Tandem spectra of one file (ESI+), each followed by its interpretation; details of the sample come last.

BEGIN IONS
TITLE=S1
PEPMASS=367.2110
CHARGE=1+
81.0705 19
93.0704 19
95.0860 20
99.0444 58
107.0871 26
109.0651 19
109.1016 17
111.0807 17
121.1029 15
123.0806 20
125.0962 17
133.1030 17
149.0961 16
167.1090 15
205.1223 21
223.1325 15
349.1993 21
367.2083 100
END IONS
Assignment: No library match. No formula scored well. Fragments with one fitting formula: 149.0961 C10H13O+, 111.0807 C7H11O+, 109.1016 C8H13+, 109.0651 C7H9O+, 99.0444 C5H7O2+, 95.0860 C7H11+, 93.0704 C7H9+, 81.0705 C6H9+. Elutes at 4.0 min.

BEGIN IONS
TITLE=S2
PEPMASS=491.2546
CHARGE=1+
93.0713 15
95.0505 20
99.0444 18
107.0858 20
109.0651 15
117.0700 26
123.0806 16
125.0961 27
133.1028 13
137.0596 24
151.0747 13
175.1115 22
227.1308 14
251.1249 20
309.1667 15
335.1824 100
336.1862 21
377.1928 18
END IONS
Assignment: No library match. No formula scored well. Fragments with one fitting formula: 117.0700 C9H9+, 109.0651 C7H9O+, 107.0858 C8H11+, 99.0444 C5H7O2+. Elutes at 4.0 min.

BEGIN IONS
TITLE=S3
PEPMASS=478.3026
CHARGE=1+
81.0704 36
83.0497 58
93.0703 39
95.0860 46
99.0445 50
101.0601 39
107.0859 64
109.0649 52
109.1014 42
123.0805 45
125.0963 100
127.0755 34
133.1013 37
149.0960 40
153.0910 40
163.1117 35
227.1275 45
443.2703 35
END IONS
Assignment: Best ion formula, uncertain: C23H44NO9+. (p = 0.58). Elutes at 4.0 min.
Fragment ions: 81.0704: C6H9+; 83.0497: C5H7O+; 93.0703: C7H9+; 95.0860: C7H11+; 99.0445: C5H7O2+; 101.0601: C5H9O2+; 107.0859: C8H11+; 109.0649: C7H9O+; 109.1014: C8H13+; 127.0755: C7H11O2+; 133.1013: C10H13+; 149.0960: C10H13O+; 153.0910: C9H13O2+; 163.1117: C11H15O+; 227.1275: C12H19O4+

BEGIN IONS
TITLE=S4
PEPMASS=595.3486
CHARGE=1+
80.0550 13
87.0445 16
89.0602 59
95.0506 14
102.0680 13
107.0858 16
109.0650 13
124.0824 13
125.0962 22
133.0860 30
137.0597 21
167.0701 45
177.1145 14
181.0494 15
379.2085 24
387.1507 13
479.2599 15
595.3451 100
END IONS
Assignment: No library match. No formula scored well. Fragments with one fitting formula: 133.0860 C6H13O3+, 109.0650 C7H9O+, 107.0858 C8H11+, 89.0602 C4H9O2+, 87.0445 C4H7O2+. Often a marker: 133.0860 (polyethylene glycol unit), 89.0602 (polyethylene glycol unit); isomers are possible. Elutes at 4.1 min.

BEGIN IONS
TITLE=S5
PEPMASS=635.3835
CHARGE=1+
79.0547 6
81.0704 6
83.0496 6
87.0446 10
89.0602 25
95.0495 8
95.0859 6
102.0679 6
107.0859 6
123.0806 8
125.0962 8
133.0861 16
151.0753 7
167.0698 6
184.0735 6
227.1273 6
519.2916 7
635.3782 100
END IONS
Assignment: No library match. No formula scored well. Fragments with one fitting formula: 133.0861 C6H13O3+, 107.0859 C8H11+, 95.0859 C7H11+, 95.0495 C6H7O+, 89.0602 C4H9O2+, 87.0446 C4H7O2+, 83.0496 C5H7O+, 81.0704 C6H9+, 79.0547 C6H7+. Often a marker: 133.0861 (polyethylene glycol unit), 89.0602 (polyethylene glycol unit); isomers are possible. Elutes at 3.9 min.

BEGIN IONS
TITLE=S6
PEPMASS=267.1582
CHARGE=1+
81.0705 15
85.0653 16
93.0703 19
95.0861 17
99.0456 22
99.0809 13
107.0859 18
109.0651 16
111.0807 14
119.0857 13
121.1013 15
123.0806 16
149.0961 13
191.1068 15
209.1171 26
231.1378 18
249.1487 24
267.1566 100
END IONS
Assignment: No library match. No formula scored well. Neutral losses: H2O to 249.1487, 2 H2O to 231.1378, C6H10O4 to 121.1013. Fragments with one fitting formula: 149.0961 C10H13O+, 121.1013 C9H13+, 119.0857 C9H11+, 111.0807 C7H11O+, 109.0651 C7H9O+, 107.0859 C8H11+, 99.0809 C6H11O+, 95.0861 C7H11+, 93.0703 C7H9+, 85.0653 C5H9O+, 81.0705 C6H9+. Elutes at 4.0 min.

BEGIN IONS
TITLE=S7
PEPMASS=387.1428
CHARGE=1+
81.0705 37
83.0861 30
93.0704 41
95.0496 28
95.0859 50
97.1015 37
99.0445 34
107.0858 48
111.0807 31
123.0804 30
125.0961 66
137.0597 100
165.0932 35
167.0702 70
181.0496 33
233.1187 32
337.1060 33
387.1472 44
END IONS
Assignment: Best ion formula, uncertain: C21H23O7+. A better scan would help confirm this. (p = 0.71). Elutes at 3.9 min.
Fragment ions: 81.0705: C6H9+; 83.0861: C6H11+; 93.0704: C7H9+; 95.0496: C6H7O+; 95.0859: C7H11+; 97.1015: C7H13+; 99.0445: C5H7O2+; 107.0858: C8H11+; 111.0807: C7H11O+; 137.0597: C8H9O2+; 167.0702: C9H11O3+; 181.0496: C9H9O4+; 337.1060: C20H17O5+ (loss of CH6O2); 387.1472: C21H23O7+ precursor

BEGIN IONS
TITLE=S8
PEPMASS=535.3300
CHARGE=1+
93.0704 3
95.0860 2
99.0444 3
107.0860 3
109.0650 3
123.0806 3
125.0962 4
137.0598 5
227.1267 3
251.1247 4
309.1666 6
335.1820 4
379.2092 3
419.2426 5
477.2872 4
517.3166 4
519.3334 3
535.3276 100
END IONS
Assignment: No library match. No formula scored well. Fragments with one fitting formula: 109.0650 C7H9O+, 107.0860 C8H11+, 99.0444 C5H7O2+, 95.0860 C7H11+, 93.0704 C7H9+. Elutes at 3.9 min.

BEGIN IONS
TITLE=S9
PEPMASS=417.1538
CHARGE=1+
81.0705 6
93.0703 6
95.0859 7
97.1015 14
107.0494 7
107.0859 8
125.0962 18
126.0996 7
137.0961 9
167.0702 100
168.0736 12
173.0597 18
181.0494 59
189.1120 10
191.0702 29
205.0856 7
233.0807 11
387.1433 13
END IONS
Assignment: Tentatively Ciwujiatone, COc1cc(C(=O)C2COC(c3cc(OC)c(O)c(OC)c3)C2CO)cc(OC)c1O (C22H26O9, [M+H-H2O]+). Likely class: Furanoid lignans. (p = 0.54). Elutes at 4.0 min.
Candidates for C22H26O9 [M+H-H2O]+, with the chance of each: Ciwujiatone, COc1cc(C(=O)C2COC(c3cc(OC)c(O)c(OC)c3)C2CO)cc(OC)c1O, p=0.54; COc1cc(C2OCC3C2COC3(O)c2cc(OC)c(O)c(OC)c2)cc(OC)c1O (in silico), p=0.03; not listed, p=0.43
Fragment ions: 81.0705: C6H9+; 93.0703: C7H9+; 95.0859: C7H11+; 97.1015: C7H13+; 107.0494: C7H7O+; 107.0859: C8H11+; 137.0961: C9H13O+; 167.0702: C9H11O3+; 173.0597: C11H9O2+; 181.0494: C9H9O4+; 189.1120: C9H17O4+; 191.0702: C11H11O3+; 205.0856: C12H13O3+; 233.0807: C13H13O4+; 387.1433: C21H23O7+ (loss of CH2O)

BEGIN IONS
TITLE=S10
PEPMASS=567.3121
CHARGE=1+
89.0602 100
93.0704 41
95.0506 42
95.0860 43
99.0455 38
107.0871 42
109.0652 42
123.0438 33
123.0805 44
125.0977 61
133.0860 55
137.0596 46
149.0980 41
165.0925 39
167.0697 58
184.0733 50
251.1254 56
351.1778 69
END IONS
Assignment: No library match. No formula scored well. Fragments with one fitting formula: 133.0860 C6H13O3+, 109.0652 C7H9O+, 95.0860 C7H11+, 93.0704 C7H9+, 89.0602 C4H9O2+. Often a marker: 133.0860 (polyethylene glycol unit), 89.0602 (polyethylene glycol unit); isomers are possible. Elutes at 3.9 min.

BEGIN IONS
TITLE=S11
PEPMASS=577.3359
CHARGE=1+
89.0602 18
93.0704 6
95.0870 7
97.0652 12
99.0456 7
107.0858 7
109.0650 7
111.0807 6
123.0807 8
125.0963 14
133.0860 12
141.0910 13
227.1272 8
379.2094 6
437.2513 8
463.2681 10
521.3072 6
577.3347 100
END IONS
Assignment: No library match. Candidate ion formulas, none certain: C30H50NaO9+ 0.09. Fragments with one fitting formula: 141.0910 C8H13O2+, 133.0860 C6H13O3+, 111.0807 C7H11O+, 109.0650 C7H9O+, 107.0858 C8H11+, 97.0652 C6H9O+, 93.0704 C7H9+, 89.0602 C4H9O2+. Often a marker: 133.0860 (polyethylene glycol unit), 89.0602 (polyethylene glycol unit); isomers are possible. Elutes at 4.0 min.

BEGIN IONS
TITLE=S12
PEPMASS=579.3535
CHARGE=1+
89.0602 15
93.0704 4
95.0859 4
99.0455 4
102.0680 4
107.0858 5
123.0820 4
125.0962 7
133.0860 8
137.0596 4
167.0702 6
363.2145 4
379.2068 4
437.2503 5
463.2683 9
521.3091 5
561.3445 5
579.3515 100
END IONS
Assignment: Best ion formula, uncertain: C32H51O9+. A better scan would help confirm this. (p = 0.81). Elutes at 4.0 min.
Fragment ions: 93.0704: C7H9+; 95.0859: C7H11+; 107.0858: C8H11+; 137.0596: C8H9O2+; 167.0702: C9H11O3+; 463.2683: C26H39O7+; 521.3091: C29H45O8+ (loss of C3H6O); 561.3445: C32H49O8+ (loss of H2O); 579.3515: C32H51O9+ precursor

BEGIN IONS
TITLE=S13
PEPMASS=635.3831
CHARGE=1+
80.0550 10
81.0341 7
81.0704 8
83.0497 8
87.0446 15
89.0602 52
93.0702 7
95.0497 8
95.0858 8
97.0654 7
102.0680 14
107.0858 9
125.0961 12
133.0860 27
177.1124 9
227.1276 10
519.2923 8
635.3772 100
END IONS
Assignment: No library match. No formula scored well. Fragments with one fitting formula: 133.0860 C6H13O3+, 107.0858 C8H11+, 97.0654 C6H9O+, 95.0858 C7H11+, 95.0497 C6H7O+, 93.0702 C7H9+, 89.0602 C4H9O2+, 87.0446 C4H7O2+, 83.0497 C5H7O+, 81.0704 C6H9+, 81.0341 C5H5O+. Often a marker: 133.0860 (polyethylene glycol unit), 89.0602 (polyethylene glycol unit); isomers are possible. Elutes at 4.0 min.

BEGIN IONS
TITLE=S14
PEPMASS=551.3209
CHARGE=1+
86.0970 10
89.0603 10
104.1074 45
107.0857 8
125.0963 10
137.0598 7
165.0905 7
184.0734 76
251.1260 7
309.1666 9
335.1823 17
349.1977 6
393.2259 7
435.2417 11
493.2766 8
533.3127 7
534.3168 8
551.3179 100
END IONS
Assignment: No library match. No formula scored well. Fragments with one fitting formula: 107.0857 C8H11+, 104.1074 C5H14NO+, 89.0603 C4H9O2+, 86.0970 C5H12N+. Often a marker: 104.1074 (choline); isomers are possible. Elutes at 4.0 min.

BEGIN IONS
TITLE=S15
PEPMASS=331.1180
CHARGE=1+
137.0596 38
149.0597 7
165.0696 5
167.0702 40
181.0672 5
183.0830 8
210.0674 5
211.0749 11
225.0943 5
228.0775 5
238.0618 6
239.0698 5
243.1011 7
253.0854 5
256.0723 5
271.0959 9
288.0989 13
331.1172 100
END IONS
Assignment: C18H19O6+; most likely C18H18O6 as [M+H]+. No structure assigned. (p = 0.81). Elutes at 4.0 min.
Fragment ions: 137.0596: C8H9O2+; 149.0597: C9H9O2+; 165.0696: C13H9+; 167.0702: C9H11O3+; 210.0674: C14H10O2+•; 211.0749: C14H11O2+; 228.0775: C14H12O3+•; 238.0618: C15H10O3+•; 239.0698: C15H11O3+ (loss of C3H8O3); 243.1011: C15H15O3+ (loss of C3H4O3); 253.0854: C16H13O3+ (loss of C2H6O3); 256.0723: C15H12O4+•; 271.0959: C16H15O4+ (loss of C2H4O2); 288.0989: C16H16O5+•; 331.1172: C18H19O6+ precursor

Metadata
Listed for the study as a whole: Homo sapiens, environmental samples
Instrument: Orbitrap (Q-Exactive)
Study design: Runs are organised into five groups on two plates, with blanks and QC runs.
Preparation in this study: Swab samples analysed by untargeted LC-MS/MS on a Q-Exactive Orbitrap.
Material: swab
Repository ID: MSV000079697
